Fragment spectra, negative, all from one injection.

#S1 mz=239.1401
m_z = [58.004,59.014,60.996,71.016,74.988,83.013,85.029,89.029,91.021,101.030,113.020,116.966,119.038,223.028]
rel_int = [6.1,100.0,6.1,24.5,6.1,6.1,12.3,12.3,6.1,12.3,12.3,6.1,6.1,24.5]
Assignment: Low-mass fragments fit 71.016 C3H3O2-, 59.014 C2H3O2-. Candidate ion formulas, none certain: C12H19N2O3-, score 0.23; C10H24O4P-, score 0.15. Observed at 265 s.

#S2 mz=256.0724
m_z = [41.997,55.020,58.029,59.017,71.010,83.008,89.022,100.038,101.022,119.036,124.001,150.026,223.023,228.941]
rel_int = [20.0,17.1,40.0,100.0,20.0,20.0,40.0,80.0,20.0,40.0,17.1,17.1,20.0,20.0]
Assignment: Low-mass fragments fit 58.029 C2H4NO-, 55.020 C3H3O-. Observed at 265 s.

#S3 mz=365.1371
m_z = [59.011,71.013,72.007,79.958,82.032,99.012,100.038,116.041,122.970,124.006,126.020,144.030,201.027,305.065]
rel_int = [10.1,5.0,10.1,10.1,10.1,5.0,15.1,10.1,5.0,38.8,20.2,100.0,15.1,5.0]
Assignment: Low-mass fragments fit 82.032 C4H4NO-, 71.013 C3H3O2-. Observed at 265 s.

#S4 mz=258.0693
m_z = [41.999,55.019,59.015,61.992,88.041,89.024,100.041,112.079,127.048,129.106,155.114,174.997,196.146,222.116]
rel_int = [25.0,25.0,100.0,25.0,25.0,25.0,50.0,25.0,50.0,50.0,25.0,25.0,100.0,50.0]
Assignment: Low-mass fragments fit 112.079 C6H10NO-, 100.041 C4H6NO2-, 89.024 C3H5O3-, 88.041 C3H6NO2-, 55.019 C3H3O-. Often a marker: 89.024 (lactate); isomers are possible. Observed at 266 s.

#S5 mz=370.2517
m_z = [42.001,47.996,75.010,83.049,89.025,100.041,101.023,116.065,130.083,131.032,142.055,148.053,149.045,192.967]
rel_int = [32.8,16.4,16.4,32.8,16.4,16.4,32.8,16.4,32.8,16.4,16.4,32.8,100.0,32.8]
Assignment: Low-mass fragments fit 100.041 C4H6NO2-, 89.025 C3H5O3-, 75.010 C2H3O3-. Often a marker: 89.025 (lactate); isomers are possible. Observed at 267 s.

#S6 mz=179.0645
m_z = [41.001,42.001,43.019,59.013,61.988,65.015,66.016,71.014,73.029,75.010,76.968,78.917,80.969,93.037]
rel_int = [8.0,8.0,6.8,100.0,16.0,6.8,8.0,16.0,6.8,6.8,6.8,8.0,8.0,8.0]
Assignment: Low-mass fragments fit 59.013 C2H3O2-. Observed at 269 s.

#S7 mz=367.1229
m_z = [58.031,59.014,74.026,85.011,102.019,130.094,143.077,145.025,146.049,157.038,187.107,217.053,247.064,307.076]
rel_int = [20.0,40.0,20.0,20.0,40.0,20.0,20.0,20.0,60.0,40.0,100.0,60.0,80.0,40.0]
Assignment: Low-mass fragments fit 102.019 C3H4NO3-, 74.026 C2H4NO2-, 59.014 C2H3O2-, 58.031 C2H4NO-. Often a marker: 74.026 (glycinate); isomers are possible. Observed at 270 s.

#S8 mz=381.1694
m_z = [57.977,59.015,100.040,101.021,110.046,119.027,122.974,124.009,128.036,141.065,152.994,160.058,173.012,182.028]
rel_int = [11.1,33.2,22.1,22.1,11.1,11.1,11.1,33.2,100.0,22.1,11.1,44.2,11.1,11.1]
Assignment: Low-mass fragments fit 128.036 C5H6NO3-, 59.015 C2H3O2-. Observed at 270 s.

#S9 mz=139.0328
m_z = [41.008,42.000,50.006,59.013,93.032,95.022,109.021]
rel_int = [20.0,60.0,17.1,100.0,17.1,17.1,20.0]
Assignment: Candidate ion formulas, none certain: C3H5F2N2O2-, score 0.94. Top candidate: [M-H]- of C3H6F2N2O2. Assuming C3H5F2N2O2-: fragment formulas: 59.013 C2H3O2-, 42.000 CNO-. Observed at 271 s.

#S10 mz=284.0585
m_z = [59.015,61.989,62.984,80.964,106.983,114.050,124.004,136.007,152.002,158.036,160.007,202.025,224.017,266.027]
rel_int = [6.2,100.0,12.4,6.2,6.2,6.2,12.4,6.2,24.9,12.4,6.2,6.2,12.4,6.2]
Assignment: Low-mass fragments fit 59.015 C2H3O2-. Observed at 271 s.

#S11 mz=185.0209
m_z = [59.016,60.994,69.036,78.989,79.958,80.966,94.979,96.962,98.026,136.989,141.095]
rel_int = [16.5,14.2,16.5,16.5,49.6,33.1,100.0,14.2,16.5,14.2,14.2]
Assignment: Low-mass fragments fit 98.026 C4H4NO2-. Observed at 272 s.

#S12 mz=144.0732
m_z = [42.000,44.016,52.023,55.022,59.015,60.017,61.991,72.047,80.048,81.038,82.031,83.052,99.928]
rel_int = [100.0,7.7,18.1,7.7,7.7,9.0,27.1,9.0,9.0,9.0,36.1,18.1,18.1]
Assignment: No confident match or formula. Observed at 273 s.

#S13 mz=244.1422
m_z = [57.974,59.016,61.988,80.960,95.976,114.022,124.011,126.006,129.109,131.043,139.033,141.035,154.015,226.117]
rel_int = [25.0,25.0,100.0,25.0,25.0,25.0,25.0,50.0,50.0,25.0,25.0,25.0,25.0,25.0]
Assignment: Unassigned. Observed at 274 s.

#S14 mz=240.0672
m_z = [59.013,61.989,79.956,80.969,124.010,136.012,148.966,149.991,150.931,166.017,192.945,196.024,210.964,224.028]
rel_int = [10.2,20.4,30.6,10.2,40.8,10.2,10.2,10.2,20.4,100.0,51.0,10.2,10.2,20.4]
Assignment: Low-mass fragments fit 59.013 C2H3O2-. Observed at 276 s.

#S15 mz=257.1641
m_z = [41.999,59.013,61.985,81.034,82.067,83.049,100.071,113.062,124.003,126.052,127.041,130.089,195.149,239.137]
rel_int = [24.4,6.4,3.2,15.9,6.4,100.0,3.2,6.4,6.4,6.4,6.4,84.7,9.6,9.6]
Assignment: Low-mass fragments fit 82.067 C5H8N-. Observed at 276 s.

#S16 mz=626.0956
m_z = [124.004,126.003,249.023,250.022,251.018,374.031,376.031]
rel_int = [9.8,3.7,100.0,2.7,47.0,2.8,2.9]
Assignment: Candidate ion formulas, none certain: C29H24NO13S-, score 0.35. Observed at 278 s.

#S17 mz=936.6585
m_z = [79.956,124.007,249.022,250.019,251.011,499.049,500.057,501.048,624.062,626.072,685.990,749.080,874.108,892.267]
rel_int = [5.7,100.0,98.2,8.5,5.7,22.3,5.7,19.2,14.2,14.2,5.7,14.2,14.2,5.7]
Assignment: Likely multiply charged ion. This ion alone may not settle the call. Confidence 0.90. Observed at 282 s.

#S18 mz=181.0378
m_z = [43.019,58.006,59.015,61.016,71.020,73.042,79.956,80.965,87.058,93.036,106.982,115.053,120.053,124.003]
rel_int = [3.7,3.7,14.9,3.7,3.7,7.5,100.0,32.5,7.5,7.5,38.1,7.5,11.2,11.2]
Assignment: Low-mass fragments fit 87.058 C3H7N2O-, 73.042 C2H5N2O-, 59.015 C2H3O2-. Observed at 283 s.

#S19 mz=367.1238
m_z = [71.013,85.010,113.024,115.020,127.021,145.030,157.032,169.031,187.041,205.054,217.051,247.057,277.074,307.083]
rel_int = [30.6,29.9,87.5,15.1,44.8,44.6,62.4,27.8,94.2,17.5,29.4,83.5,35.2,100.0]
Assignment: Low-mass fragments fit 71.013 C3H3O2-. Observed at 283 s.

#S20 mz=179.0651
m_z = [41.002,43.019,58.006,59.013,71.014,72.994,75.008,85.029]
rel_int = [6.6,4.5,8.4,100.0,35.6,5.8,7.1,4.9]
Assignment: Low-mass fragments fit 59.013 C2H3O2-, 41.002 C2HO-. Candidate ion formulas, none certain: C5H11N2O5-, score 0.33. Observed at 283 s.

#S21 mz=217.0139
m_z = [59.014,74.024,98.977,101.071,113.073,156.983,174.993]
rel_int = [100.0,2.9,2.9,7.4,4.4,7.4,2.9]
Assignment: Low-mass fragments fit 59.014 C2H3O2-. Observed at 283 s.

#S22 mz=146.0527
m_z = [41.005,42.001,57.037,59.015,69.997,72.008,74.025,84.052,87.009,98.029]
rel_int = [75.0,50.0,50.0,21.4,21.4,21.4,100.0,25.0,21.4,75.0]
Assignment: Not annotated. Observed at 284 s.

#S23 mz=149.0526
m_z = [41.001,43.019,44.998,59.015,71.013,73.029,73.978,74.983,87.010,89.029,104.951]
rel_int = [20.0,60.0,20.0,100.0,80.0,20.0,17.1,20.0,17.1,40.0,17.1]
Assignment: Low-mass fragments fit 73.029 C3H5O2-. Observed at 284 s.

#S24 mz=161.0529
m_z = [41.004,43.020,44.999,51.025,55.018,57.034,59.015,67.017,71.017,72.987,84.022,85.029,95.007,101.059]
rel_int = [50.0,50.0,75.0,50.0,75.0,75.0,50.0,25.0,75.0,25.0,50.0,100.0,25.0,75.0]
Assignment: Unknown. Observed at 284 s.

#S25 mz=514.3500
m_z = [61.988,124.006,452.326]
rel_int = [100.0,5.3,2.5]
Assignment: Candidate ion formulas, none certain: C24H53NO8P-, score 0.59. Observed at 285 s.

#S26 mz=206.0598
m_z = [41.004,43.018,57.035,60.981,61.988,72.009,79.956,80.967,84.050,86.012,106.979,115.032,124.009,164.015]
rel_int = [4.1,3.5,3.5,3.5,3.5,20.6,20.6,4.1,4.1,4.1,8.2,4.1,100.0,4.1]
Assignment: Low-mass fragments fit 72.009 C2H2NO2-. Candidate ion formulas, none certain: C6H12N3O3S-, score 0.29. Observed at 285 s.

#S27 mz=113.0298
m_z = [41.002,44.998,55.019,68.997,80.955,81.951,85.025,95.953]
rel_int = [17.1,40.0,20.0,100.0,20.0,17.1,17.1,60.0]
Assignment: Unassigned. Observed at 286 s.

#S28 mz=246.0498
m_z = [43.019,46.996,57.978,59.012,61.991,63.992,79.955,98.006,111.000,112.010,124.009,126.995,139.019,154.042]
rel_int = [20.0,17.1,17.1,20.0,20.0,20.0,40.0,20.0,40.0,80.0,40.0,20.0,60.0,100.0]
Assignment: Low-mass fragments fit 43.019 C2H3O-. Observed at 286 s.

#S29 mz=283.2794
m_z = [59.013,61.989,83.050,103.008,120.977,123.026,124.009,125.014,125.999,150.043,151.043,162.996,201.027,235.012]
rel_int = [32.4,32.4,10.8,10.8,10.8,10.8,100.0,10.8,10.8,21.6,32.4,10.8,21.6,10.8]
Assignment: Low-mass fragments fit 59.013 C2H3O2-. Observed at 286 s.

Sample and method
Organism: Haliotis discus hannai
Instrument: ABI Sciex 5600 TripleTOF
Study design: Juvenile Pacific abalone were acclimated at 10 °C or 30 °C for 62 days, then exposed to acute 31 °C heat stress. Hepatopancreas metabolomes were compared before and after heat exposure to study metabolic adaptation to heat.
Material: hepatopancreas
Method: negative ion mode, HILIC
Acclimation: 30 °C for 62 days
Treatment: 31 °C acute heat for 3 hours
Run details: heat exposure: group H exposure to 31°C for 3hours
Project: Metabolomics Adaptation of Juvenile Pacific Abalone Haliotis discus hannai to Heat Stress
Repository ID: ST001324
